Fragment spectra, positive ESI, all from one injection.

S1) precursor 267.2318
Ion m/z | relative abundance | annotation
267.2294 | 225 | C17H31O2+ precursor
225.2268 | 51 | 
191.1847 | 49 | 
113.0645 | 91 | 
113.0575 | 119 | 
105.0680 | 53 | 
97.0646 | 64 | C6H9O+
95.0839 | 69 | 
86.0310 | 63 | 
85.0282 | 999 | C4H5O2+
Assignment: Ion formula probably C17H31O2+. Estimated probability 0.87. Elutes at 411 s.
Ranked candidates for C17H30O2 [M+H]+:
0.46 Hydroprene, CCOC(=O)C=C(C)C=CCC(C)CCCC(C)C
0.54 something else

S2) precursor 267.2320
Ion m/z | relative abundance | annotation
267.2334 | 176 | C17H31O2+ precursor
161.1060 | 47 | 
128.0641 | 40 | 
119.0883 | 53 | 
113.0596 | 100 | C6H9O2+
97.1078 | 48 | 
95.0842 | 42 | 
86.0319 | 54 | 
85.0283 | 999 | C4H5O2+
69.0685 | 41 | 
Assignment: Ion formula probably C17H31O2+. A better scan would help confirm this. Estimated probability 0.85. Elutes at 412 s.
Ranked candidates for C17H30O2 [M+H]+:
0.33 Hydroprene, CCOC(=O)C=C(C)C=CCC(C)CCCC(C)C
0.67 something else

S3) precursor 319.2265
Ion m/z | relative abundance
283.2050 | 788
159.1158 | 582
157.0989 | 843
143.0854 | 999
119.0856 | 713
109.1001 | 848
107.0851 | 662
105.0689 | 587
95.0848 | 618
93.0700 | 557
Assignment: Likely formula C20H30O3 ([M+H]+, ion C20H31O3+). Elutes at 413 s.

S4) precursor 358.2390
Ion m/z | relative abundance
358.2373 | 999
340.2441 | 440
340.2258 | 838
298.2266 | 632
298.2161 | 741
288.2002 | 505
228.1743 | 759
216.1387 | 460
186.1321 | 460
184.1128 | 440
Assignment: Tentative formulas, best first: C22H32NO3+, score 0.73. Top candidate: [M+H]+ of C22H31NO3. If C22H32NO3+: peaks explained: 340.2258 C22H30NO2+, 298.2161 C20H28NO+, 228.1743 C16H22N+, 216.1387 C14H18NO+, 184.1128 C13H14N+. Elutes at 414 s.

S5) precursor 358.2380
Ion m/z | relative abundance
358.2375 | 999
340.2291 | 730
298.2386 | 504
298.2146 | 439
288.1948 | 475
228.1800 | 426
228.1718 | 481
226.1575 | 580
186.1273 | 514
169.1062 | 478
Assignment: Ion formula probably C22H32NO3+. A better scan would help confirm this. Elutes at 415 s.

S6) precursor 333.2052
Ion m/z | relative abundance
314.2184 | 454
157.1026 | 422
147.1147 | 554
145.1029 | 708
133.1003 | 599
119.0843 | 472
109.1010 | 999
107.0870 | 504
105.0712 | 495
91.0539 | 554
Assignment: Ion formula C20H29O4+; adduct and structure open. Elutes at 415 s.

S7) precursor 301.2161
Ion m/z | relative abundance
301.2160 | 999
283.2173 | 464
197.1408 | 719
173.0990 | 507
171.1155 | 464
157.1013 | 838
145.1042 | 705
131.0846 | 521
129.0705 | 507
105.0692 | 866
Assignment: Ion formula C20H29O2+; adduct and structure open. Elutes at 415 s.

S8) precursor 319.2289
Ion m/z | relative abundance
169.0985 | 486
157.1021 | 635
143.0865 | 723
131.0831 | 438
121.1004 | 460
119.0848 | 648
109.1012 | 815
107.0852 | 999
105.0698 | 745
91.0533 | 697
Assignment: Small ions: 119.0848 C9H11+, 109.1012 C8H13+, 107.0852 C8H11+, 105.0698 C8H9+, 91.0533 C7H7+. Tentative formulas, best first: C17H35O3S+, score 0.14. Elutes at 416 s.

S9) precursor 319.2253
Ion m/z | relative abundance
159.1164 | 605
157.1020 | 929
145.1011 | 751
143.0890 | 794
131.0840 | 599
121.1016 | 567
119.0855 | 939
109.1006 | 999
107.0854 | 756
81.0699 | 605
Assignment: Likely formula C20H30O3 ([M+H]+, ion C20H31O3+). Elutes at 417 s.

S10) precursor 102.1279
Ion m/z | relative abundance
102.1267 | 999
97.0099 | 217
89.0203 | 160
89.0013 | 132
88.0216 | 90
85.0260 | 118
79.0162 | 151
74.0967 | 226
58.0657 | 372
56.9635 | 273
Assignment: Likely formula C6H15N ([M+H]+, ion C6H16N+). Elutes at 417 s.

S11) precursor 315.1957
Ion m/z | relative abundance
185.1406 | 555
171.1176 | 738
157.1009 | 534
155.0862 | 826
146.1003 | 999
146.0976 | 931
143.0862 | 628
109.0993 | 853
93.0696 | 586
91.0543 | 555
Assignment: Ion formula C20H27O3+; adduct and structure open. Elutes at 418 s.

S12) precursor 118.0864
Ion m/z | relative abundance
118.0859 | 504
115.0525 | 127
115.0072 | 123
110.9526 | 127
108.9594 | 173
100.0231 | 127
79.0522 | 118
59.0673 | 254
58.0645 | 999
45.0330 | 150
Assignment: Ion formula C5H12NO2+; adduct and structure open. Elutes at 418 s.

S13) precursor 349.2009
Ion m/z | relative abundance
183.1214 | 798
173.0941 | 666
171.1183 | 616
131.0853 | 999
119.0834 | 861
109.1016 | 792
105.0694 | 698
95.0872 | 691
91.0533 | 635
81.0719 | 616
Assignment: Likely formula C20H28O5 ([M+H]+, ion C20H29O5+). Some main peaks are unassigned, so the spectrum may be mixed. Elutes at 419 s.

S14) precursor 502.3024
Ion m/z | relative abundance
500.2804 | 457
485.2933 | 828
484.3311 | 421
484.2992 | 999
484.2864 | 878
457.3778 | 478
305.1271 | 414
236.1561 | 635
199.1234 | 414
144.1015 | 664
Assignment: Not annotated. Elutes at 419 s.

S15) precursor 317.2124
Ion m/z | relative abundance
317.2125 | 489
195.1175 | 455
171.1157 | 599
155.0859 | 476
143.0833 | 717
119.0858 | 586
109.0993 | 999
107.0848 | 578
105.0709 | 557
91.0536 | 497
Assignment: Small ions: 155.0859 C12H11+, 119.0858 C9H11+, 107.0848 C8H11+, 91.0536 C7H7+. Elutes at 420 s.

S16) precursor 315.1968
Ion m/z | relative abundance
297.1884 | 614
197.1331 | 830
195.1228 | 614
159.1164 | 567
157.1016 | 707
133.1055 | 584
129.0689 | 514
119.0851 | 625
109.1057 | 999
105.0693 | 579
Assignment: Ion formula probably C20H27O3+. A better scan would help confirm this. Elutes at 421 s.

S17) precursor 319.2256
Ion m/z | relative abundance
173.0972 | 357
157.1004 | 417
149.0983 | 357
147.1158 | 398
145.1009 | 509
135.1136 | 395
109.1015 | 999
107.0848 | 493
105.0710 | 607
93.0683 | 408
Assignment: Ion formula C20H31O3+; adduct and structure open. Elutes at 421 s.

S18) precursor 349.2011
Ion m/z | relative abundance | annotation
313.1872 | 677 | 
169.1033 | 671 | 
155.0858 | 751 | C12H11+
147.0805 | 693 | C10H11O+
145.1009 | 978 | C11H13+
143.0874 | 677 | 
133.1010 | 645 | C10H13+
131.0871 | 999 | 
105.0699 | 946 | C8H9+
91.0546 | 682 | C7H7+
Assignment: Likely formula C20H28O5 ([M+H]+, ion C20H29O5+). Estimated probability 0.75. Elutes at 422 s.

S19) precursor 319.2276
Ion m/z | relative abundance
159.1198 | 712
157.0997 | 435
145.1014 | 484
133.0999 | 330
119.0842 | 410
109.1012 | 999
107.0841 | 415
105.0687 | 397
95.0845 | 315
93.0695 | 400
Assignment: Ion formula C20H31O3+; adduct and structure open. Elutes at 422 s.

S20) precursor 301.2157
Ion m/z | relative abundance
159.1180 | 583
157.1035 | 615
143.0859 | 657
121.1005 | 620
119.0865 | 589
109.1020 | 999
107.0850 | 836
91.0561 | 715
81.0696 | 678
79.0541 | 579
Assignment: Ion formula C20H29O2+; adduct and structure open. Elutes at 423 s.

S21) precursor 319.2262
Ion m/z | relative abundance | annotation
197.1322 | 433 | 
185.1360 | 454 | 
159.1182 | 494 | 
157.1001 | 675 | 
147.1172 | 429 | C11H15+
145.0994 | 415 | 
119.0838 | 465 | 
109.1022 | 999 | 
107.0849 | 415 | C8H11+
105.0707 | 620 | C8H9+
Assignment: Ion formula C20H31O3+; adduct and structure open. Estimated probability 1.00. Elutes at 423 s.

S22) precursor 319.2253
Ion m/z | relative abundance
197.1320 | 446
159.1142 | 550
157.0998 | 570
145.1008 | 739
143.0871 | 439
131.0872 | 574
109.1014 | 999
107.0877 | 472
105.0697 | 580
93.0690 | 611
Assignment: Ion formula C20H31O3+; adduct and structure open. Elutes at 425 s.

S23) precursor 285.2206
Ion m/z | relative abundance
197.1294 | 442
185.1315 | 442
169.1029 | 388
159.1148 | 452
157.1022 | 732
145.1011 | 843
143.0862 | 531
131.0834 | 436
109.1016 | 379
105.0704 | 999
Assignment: Ion formula C20H29O+; adduct and structure open. Elutes at 426 s.

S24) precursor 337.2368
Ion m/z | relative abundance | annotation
283.2061 | 747 | C20H27O+ (loss of 3 H2O)
197.1319 | 999 | 
157.1019 | 827 | C12H13+
145.1003 | 853 | C11H13+
143.0857 | 753 | C11H11+
131.0855 | 680 | C10H11+
127.1113 | 751 | C8H15O+
119.0846 | 524 | C9H11+
107.0857 | 562 | C8H11+
105.0698 | 569 | C8H9+
Assignment: Likely formula C20H32O4 ([M+H]+, ion C20H33O4+). Estimated probability 0.80. Elutes at 427 s.

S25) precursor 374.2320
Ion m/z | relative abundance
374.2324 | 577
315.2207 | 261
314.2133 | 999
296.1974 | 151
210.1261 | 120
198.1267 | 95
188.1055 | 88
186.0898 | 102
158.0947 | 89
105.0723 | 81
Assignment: Ion formula probably C22H32NO4+. Elutes at 427 s.

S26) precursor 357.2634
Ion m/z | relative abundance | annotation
303.2294 | 999 | 
285.2212 | 879 | C20H29O+ (loss of H8O4)
217.1592 | 512 | 
199.1477 | 534 | 
159.1166 | 417 | C12H15+
145.1009 | 780 | C11H13+
131.0854 | 395 | C10H11+
119.0852 | 382 | C9H11+
109.1005 | 459 | C8H13+
105.0694 | 415 | C8H9+
Assignment: Likely formula C20H36O5 ([M+H]+, ion C20H37O5+). Estimated probability 0.96. Elutes at 428 s.

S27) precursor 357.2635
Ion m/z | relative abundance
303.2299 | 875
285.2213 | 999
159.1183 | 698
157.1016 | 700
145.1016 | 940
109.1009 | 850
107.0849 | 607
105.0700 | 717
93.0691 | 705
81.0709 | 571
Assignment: Likely formula C20H36O5 ([M+H]+, ion C20H37O5+). Elutes at 430 s.

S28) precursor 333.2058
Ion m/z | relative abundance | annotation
157.0998 | 411 | 
145.1002 | 565 | C11H13+
143.0850 | 487 | C11H11+
131.0869 | 490 | 
129.0702 | 381 | C10H9+
119.0856 | 546 | C9H11+
109.1012 | 615 | C8H13+
107.0857 | 690 | C8H11+
105.0697 | 999 | C8H9+
93.0702 | 420 | C7H9+
Assignment: Likely formula C20H28O4 ([M+H]+, ion C20H29O4+). Estimated probability 0.81. Elutes at 431 s.

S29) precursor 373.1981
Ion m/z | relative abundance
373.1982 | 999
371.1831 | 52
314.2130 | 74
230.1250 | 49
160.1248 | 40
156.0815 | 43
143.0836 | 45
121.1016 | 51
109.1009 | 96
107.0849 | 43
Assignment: Likely formula C20H30O5 ([M+Na]+, ion C20H30NaO5+). Elutes at 431 s.

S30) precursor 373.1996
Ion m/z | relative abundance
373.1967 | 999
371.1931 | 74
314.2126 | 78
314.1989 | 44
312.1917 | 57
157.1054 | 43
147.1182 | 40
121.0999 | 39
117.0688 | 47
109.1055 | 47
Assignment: Ion formula C20H30NaO5+; adduct and structure open. A better scan would help confirm this. Elutes at 432 s.

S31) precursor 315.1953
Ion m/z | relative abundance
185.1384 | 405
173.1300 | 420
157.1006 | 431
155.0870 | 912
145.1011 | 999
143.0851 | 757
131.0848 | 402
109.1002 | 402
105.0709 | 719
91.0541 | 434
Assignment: Ion formula C20H27O3+; adduct and structure open. Elutes at 432 s.

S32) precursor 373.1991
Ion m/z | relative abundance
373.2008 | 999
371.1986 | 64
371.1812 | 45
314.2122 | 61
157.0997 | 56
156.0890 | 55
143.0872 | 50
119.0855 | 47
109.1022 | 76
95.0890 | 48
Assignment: Ion formula C20H30NaO5+; adduct and structure open. A better scan would help confirm this. Elutes at 433 s.

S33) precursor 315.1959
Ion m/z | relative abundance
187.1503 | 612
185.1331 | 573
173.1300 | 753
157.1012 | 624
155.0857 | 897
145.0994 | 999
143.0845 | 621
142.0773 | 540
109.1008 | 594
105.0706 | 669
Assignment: Ion formula C20H27O3+; adduct and structure open. Elutes at 434 s.

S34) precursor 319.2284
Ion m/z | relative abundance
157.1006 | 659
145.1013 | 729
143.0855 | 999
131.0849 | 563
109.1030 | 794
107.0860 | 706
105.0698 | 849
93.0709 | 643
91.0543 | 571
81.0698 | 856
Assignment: Small ions: 145.1013 C11H13+, 143.0855 C11H11+, 107.0860 C8H11+, 105.0698 C8H9+, 91.0543 C7H7+, 81.0698 C6H9+. Elutes at 436 s.

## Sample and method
Organism or sample type: Dictyotales
Instrument: UHPLC-ESI-MS qTof
Preparation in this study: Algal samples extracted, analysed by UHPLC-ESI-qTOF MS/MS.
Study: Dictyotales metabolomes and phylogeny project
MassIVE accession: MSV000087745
